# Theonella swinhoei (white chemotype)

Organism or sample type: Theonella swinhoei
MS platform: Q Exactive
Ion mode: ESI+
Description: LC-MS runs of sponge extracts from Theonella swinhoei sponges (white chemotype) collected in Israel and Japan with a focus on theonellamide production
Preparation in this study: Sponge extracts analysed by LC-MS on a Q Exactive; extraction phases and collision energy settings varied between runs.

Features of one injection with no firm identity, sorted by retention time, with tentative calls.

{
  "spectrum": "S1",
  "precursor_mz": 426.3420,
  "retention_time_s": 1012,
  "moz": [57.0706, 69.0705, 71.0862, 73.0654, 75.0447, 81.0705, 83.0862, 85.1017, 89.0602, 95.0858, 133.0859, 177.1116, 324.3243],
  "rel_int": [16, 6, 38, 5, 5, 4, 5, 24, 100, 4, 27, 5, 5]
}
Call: Tentatively CCCCCCCCCOCCOCCOCCOCCOCCOCCO or a related isomer (C21H44O7, [M+NH4]+). Likely class: Organooxygen compounds.
Peaks:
- 57.0706 C4H9+
- 69.0705 C5H9+
- 71.0862 C5H11+
- 73.0654 C4H9O+
- 75.0447 C3H7O2+
- 81.0705 C6H9+
- 83.0862 C6H11+
- 85.1017 C6H13+
- 89.0602 C4H9O2+
- 95.0858 C7H11+
- 133.0859 C6H13O3+
Ranked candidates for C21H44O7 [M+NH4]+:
- CCCCCCCCCOCCOCCOCCOCCOCCOCCO: 37%
- CC(C)CCCCCCOCCOCCOCCOCCOCCOCCO (in silico): 4%
- something else: 59%

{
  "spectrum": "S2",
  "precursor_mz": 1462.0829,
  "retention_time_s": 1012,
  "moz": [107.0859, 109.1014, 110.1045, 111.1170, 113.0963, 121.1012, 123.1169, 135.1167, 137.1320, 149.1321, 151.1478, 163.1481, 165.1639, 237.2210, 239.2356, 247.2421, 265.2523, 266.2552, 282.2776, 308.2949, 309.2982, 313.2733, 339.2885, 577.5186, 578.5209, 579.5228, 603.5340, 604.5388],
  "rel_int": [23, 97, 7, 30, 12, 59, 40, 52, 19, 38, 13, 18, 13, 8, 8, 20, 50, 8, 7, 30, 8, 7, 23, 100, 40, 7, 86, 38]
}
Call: Best ion formula, uncertain: C78H156N2NaO16P2+. This ion alone may not settle the call.
Peaks:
- 107.0859 C8H11+
- 109.1014 C8H13+
- 111.1170 C8H15+
- 113.0963 C7H13O+
- 121.1012 C9H13+
- 123.1169 C9H15+
- 135.1167 C10H15+
- 137.1320 C10H17+
- 149.1321 C11H17+
- 151.1478 C11H19+
- 163.1481 C12H19+
- 165.1639 C12H21+
- 247.2421 C18H31+
- 308.2949 C20H38NO+
- 339.2885 C19H40NaO3+

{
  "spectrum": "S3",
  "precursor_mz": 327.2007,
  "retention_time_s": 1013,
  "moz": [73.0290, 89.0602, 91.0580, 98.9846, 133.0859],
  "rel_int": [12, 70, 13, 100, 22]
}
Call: Ion formula C14H31O8+; adduct and structure open.

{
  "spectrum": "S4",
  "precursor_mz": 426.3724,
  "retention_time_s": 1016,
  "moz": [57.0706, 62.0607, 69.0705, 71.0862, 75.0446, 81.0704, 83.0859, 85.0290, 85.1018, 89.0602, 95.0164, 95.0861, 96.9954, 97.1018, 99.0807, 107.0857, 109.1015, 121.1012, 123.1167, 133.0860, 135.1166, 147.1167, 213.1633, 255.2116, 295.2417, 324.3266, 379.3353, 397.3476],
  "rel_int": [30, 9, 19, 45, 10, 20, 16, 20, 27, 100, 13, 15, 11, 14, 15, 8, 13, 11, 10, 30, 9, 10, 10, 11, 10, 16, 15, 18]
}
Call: Fragments with one fitting formula: 133.0860 C6H13O3+, 121.1012 C9H13+, 109.1015 C8H13+, 107.0857 C8H11+, 99.0807 C6H11O+, 97.1018 C7H13+, 95.0861 C7H11+, 89.0602 C4H9O2+, 85.1018 C6H13+, 85.0290 C4H5O2+, 83.0859 C6H11+, 81.0704 C6H9+, 75.0446 C3H7O2+, 71.0862 C5H11+, 69.0705 C5H9+, 62.0607 C2H8NO+, 57.0706 C4H9+. Often a marker: 133.0860 (polyethylene glycol unit), 89.0602 (polyethylene glycol unit); isomers are possible.

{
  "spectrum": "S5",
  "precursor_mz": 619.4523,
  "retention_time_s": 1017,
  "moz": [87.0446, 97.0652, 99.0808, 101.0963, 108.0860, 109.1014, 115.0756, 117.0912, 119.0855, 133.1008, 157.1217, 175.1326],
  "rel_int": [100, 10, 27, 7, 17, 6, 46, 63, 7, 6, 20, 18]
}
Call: Fragments with one fitting formula: 119.0855 C9H11+, 117.0912 C6H13O2+, 115.0756 C6H11O2+, 109.1014 C8H13+, 101.0963 C6H13O+, 99.0808 C6H11O+, 97.0652 C6H9O+, 87.0446 C4H7O2+.

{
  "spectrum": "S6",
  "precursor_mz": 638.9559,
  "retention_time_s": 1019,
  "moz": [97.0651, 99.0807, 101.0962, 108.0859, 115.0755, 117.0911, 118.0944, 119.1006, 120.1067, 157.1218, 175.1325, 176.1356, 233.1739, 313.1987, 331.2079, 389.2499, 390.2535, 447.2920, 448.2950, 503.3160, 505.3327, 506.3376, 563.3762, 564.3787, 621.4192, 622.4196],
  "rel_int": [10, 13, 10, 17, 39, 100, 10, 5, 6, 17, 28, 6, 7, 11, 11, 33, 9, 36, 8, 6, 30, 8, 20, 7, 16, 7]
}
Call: Fragments with one fitting formula: 117.0911 C6H13O2+, 115.0755 C6H11O2+, 101.0962 C6H13O+, 99.0807 C6H11O+, 97.0651 C6H9O+.

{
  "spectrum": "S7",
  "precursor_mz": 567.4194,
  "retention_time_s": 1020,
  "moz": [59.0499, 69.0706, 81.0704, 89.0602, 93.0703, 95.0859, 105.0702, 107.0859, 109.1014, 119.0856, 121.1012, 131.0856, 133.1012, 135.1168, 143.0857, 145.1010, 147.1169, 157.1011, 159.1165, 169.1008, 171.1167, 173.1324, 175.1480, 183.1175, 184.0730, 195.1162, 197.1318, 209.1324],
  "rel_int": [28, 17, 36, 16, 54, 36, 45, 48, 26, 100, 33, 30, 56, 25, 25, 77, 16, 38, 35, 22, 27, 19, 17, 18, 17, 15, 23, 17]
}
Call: Likely formula C40H54O2 ([M+H]+, ion C40H55O2+). Likely class: Prenol lipids.
Peaks:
- 59.0499 C3H7O+
- 69.0706 C5H9+
- 81.0704 C6H9+
- 93.0703 C7H9+
- 95.0859 C7H11+
- 105.0702 C8H9+
- 107.0859 C8H11+
- 109.1014 C8H13+
- 119.0856 C9H11+
- 121.1012 C9H13+
- 131.0856 C10H11+
- 133.1012 C10H13+
- 135.1168 C10H15+
- 143.0857 C11H11+
- 145.1010 C11H13+
- 147.1169 C11H15+
- 157.1011 C12H13+
- 159.1165 C12H15+
- 169.1008 C13H13+
- 171.1167 C13H15+
- 173.1324 C13H17+
- 175.1480 C13H19+
- 183.1175 C14H15+
- 209.1324 C16H17+
Ranked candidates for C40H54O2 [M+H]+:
- Diatoxanthin, CC(C#CC1=C(C)CC(O)CC1(C)C)=CC=CC(C)=CC=CC=C(C)C=CC=C(C)C=CC1=C(C)CC(O)CC1(C)C: 11%
- something else: 89%

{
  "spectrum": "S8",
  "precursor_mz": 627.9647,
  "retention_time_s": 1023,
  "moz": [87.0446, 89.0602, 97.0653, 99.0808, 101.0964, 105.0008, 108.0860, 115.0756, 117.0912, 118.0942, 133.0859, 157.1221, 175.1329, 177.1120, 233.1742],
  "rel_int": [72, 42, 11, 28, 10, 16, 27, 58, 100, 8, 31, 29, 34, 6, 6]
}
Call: Fragments with one fitting formula: 133.0859 C6H13O3+, 117.0912 C6H13O2+, 115.0756 C6H11O2+, 101.0964 C6H13O+, 99.0808 C6H11O+, 97.0653 C6H9O+, 89.0602 C4H9O2+, 87.0446 C4H7O2+. Often a marker: 133.0859 (polyethylene glycol unit), 89.0602 (polyethylene glycol unit); isomers are possible.
